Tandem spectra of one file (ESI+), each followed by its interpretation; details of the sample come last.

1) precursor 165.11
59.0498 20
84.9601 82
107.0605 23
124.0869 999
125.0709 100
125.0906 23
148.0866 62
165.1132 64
No confident formula. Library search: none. Eluted at 11.0 min.

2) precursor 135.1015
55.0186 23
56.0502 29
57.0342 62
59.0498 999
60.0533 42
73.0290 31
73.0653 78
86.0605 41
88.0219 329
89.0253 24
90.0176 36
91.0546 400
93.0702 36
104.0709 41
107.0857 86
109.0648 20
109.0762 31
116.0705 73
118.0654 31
Low-mass fragments fit 73.0653 C4H9O+, 59.0498 C3H7O+. No confident formula. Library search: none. Eluted at 11.0 min.

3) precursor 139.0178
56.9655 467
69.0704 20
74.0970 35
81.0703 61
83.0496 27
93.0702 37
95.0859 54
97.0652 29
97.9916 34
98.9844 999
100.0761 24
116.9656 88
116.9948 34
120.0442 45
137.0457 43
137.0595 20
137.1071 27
No confident formula. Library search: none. Eluted at 11.0 min.

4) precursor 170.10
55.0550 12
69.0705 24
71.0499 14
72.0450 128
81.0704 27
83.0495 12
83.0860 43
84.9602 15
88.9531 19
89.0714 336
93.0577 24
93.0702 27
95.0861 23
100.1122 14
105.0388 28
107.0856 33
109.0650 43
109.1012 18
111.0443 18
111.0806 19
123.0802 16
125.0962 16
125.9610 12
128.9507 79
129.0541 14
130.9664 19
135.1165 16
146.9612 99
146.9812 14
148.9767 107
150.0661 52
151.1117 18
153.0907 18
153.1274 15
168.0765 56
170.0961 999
Low-mass fragments fit 109.1012 C8H13+, 107.0856 C8H11+, 95.0861 C7H11+, 93.0702 C7H9+, 89.0714 C3H9N2O+, 83.0860 C6H11+, 81.0704 C6H9+, 69.0705 C5H9+. No confident formula. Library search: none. Eluted at 11.0 min.

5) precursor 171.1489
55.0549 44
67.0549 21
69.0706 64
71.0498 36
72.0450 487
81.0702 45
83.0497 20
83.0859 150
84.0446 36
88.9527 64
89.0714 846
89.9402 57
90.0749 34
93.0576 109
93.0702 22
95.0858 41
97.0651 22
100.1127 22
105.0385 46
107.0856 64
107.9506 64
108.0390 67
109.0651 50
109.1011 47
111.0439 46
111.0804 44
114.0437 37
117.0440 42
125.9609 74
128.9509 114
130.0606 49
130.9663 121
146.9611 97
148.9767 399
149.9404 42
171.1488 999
Low-mass fragments fit 111.0804 C7H11O+, 109.1011 C8H13+, 89.0714 C3H9N2O+, 83.0859 C6H11+, 81.0702 C6H9+, 72.0450 C3H6NO+, 69.0706 C5H9+, 55.0549 C4H7+. No confident formula. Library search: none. Eluted at 11.0 min.

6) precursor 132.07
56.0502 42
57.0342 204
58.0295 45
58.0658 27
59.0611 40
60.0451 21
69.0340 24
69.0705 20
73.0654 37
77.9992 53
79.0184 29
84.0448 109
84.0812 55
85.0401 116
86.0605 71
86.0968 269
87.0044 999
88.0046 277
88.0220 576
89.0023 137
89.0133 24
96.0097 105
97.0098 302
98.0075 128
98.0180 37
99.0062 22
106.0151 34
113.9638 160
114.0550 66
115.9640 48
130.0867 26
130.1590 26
Low-mass fragments fit 86.0968 C5H12N+. Commonly read as 86.0968 (leucine or isoleucine immonium), though other structures fit. No confident formula. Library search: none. Eluted at 11.0 min.

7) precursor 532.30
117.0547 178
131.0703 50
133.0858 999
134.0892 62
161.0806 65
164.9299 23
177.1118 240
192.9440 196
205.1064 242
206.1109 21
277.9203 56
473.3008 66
Low-mass fragments fit 131.0703 C6H11O3+, 117.0547 C5H9O3+. No confident formula. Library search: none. Eluted at 11.0 min.

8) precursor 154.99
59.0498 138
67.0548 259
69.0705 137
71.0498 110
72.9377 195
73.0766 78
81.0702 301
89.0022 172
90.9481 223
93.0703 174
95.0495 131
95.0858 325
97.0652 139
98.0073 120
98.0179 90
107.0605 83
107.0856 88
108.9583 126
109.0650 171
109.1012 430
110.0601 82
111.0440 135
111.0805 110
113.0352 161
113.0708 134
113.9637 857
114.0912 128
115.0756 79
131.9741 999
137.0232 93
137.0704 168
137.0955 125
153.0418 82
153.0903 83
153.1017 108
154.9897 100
Probably not a sample metabolite as such: iron adduct ion, FeC4H7N2O+. A better scan would help confirm this. Eluted at 11.0 min.

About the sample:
Sample origin: Nostoc punctiforme
Acquired on: Q Exactive
Preparation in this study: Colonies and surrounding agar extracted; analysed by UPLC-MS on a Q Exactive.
Genotype: wild type
Extract: colony and surrounding agar
Strain: ATCC 29133 (PCC 73102)
Medium: BG110 agar (no nitrogen)
Study: Nostoc punctiforme ATCC 29133
Accession: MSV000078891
